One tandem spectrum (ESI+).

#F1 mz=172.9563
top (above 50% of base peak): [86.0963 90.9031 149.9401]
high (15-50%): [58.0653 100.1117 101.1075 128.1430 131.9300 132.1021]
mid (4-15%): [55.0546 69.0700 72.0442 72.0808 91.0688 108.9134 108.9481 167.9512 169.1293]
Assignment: Likely inorganic or metal-containing ion. This scan alone may not settle the call. Observed at 9.0 min.

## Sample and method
Organism or sample type: Mus musculus
Mass spectrometer: Q Exactive
Sample metadata: extract: 70% methanol; genotype: Baat knockout; material: liver
Title: BAAT knockout mouse metabolome
Keywords: Mouse, bile acid, BAAT
